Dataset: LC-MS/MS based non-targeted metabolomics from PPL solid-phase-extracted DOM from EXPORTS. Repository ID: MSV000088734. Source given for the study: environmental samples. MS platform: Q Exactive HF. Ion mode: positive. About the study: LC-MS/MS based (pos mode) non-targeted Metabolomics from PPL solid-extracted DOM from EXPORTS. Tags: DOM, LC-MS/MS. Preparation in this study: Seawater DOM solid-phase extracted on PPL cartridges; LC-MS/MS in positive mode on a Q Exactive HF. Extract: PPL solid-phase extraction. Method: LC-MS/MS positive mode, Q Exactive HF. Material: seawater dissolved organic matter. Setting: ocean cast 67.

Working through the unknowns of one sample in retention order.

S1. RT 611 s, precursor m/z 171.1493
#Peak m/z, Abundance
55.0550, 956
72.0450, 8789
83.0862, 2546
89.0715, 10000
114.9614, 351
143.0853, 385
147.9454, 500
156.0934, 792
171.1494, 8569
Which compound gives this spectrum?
Likely formula C9H18N2O ([M+H]+, ion C9H19N2O+).
Possible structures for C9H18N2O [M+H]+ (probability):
- 3-Cyclohexyl-1,1-dimethylurea, CN(C)C(=O)NC1CCCCC1: 0.14
- something else: 0.86

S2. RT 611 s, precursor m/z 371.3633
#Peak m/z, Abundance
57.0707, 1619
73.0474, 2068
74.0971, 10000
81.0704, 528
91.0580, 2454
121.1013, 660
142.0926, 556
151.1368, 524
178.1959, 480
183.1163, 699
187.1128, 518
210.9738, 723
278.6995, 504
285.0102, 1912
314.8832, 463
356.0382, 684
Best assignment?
Ion formula probably C22H47N2O2+.

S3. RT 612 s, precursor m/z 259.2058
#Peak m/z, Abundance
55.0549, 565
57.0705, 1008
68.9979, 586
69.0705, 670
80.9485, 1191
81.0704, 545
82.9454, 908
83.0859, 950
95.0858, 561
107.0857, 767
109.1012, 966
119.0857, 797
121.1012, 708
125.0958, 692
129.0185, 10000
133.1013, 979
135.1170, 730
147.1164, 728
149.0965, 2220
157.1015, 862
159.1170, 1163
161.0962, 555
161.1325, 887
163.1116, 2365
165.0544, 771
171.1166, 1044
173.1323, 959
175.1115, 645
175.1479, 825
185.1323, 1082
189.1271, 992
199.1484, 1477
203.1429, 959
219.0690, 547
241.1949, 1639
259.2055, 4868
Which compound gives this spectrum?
Mass differences fit H2O to 241.1949. Ion formula C18H27O+; adduct and structure open.

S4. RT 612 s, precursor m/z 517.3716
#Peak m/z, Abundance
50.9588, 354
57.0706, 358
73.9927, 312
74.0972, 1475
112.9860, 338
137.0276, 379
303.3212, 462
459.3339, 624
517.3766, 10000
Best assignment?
Fragments with one fitting formula: 74.0972 C4H12N+, 57.0706 C4H9+. No confident formula. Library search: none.

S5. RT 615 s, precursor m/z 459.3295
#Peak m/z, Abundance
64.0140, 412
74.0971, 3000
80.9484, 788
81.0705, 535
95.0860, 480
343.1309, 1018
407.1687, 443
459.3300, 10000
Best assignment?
Ion formula probably C23H48NaO7+. This ion alone may not settle the call.

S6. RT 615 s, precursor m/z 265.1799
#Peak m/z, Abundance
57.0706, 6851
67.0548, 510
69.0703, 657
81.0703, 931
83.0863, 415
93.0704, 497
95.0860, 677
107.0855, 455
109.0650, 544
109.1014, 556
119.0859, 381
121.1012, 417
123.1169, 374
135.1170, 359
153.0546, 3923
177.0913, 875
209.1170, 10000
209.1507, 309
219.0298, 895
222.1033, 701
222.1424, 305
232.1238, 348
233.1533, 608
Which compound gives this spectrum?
Mass differences fit C4H8 to 209.1170. Ion formula C16H25O3+; adduct and structure open. Likely class: Benzene and substituted derivatives.

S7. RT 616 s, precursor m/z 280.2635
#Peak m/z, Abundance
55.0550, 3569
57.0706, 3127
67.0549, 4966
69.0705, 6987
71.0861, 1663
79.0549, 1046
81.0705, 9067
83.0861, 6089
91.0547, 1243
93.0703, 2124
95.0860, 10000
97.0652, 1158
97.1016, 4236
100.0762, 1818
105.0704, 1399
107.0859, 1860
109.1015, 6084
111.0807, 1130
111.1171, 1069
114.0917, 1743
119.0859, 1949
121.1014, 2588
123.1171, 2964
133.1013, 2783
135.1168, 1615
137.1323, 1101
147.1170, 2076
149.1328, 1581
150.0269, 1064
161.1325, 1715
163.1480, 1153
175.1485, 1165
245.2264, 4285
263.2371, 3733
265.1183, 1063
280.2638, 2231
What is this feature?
Mass differences fit NH3 to 263.2371, H2O + NH3 to 245.2264. Tentatively the lipid FA 18:2 amide (C18H33NO, [M+H]+).

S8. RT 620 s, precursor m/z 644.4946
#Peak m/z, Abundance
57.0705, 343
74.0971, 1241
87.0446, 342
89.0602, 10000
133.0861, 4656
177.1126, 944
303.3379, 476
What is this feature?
[M+NH4]+ of C32H66O11; a weak lead is CCCCCCCCCCCCOCCOCCOCCOCCOCCOCCOCCOCCOCCOCCO or something close to it. Likely class: Organooxygen compounds.
Possible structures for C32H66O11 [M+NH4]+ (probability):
- CCCCCCCCCCCCOCCOCCOCCOCCOCCOCCOCCOCCOCCOCCO: 0.65
- something else: 0.35
